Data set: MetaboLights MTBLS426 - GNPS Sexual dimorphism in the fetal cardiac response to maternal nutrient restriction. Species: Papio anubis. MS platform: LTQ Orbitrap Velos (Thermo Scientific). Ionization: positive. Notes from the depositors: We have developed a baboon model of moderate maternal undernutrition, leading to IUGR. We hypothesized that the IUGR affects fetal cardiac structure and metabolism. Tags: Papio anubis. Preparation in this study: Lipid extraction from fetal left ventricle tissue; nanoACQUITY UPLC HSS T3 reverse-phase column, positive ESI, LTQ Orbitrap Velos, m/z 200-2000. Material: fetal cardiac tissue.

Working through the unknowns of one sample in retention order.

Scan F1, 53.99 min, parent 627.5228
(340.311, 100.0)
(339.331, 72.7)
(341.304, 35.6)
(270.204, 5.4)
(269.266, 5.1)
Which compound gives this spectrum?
Best ion formula, uncertain: C41H69O4+.

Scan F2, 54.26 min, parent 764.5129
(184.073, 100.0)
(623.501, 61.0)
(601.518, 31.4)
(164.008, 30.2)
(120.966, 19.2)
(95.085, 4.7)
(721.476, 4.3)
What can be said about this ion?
Best ion formula, uncertain: C41H76NNaO8P+. Class: Glycerophospholipids.
Fragment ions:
  95.085 C7H11+
  164.008 C2H8NNaO4P+
  721.476 C39H71NaO8P+ loss of C2H5N

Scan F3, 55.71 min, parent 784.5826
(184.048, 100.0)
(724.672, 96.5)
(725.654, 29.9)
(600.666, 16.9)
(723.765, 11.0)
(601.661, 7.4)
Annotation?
Best ion formula, uncertain: C44H83NO8P+. Much of the strong signal is not assigned to this ion.
